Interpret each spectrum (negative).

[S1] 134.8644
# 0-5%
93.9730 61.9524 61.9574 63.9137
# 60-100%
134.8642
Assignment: Reads as inorganic or metal-containing ion. (p = 0.65). RT = 0.3 min CE 35.

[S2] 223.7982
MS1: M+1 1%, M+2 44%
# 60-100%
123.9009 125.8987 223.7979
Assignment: Reads as inorganic or metal-containing ion. (p = 0.65). RT = 1.3 min CE 35.

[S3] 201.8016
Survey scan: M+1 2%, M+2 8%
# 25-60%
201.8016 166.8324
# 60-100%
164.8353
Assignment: Reads as inorganic or metal-containing ion. (p = 0.80). RT = 4.6 min CE 35.

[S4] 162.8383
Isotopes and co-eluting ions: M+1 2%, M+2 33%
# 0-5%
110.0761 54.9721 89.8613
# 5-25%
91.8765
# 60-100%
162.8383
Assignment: Reads as inorganic or metal-containing ion. (p = 0.65). RT = 11.8 min CE 35.

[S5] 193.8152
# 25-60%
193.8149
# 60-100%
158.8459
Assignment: Reads as inorganic or metal-containing ion. (p = 0.65). RT = 4.8 min CE 35.

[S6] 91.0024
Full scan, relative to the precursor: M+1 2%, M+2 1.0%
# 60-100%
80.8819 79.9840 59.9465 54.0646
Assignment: Reads as inorganic or metal-containing ion. (p = 0.65). RT = 12.4 min CE 35.

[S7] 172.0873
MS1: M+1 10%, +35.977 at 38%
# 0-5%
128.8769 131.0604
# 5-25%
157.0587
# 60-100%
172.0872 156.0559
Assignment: Ion formula probably C10H10N3-. (p = 0.60). RT = 4.6 min CE 35.
Structure candidates for C10H11N3 [M-H]-, most likely first: 2,4,6-Trimethyl-1,4-dihydropyridine-3,5-dicarbonitrile, CC1=C(C#N)C(C)C(C#N)=C(C)N1 0.12; not listed 0.88
Peak formulas, by exact mass: m/z 156.0559 C9H6N3-; m/z 172.0872 C10H10N3- precursor

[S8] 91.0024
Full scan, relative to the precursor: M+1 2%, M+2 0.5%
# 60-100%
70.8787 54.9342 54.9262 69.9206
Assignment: Reads as inorganic or metal-containing ion. (p = 0.65). RT = 13.1 min CE 35.

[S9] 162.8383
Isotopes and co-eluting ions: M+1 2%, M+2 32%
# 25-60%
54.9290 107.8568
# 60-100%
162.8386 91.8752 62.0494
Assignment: Reads as inorganic or metal-containing ion. (p = 0.65). RT = 12.8 min CE 35.

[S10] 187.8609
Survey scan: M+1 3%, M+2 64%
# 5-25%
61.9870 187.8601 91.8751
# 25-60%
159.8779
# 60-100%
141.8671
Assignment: Reads as inorganic or metal-containing ion. (p = 0.80). RT = 4.2 min CE 35.

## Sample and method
MS platform: Thermo Q Exactive Orbitrap
Sample: method: HILIC, negative ion mode; run type: blank
Project: Metabolomic analysis of Axon Regeneration in Xenopus laevis Tectum
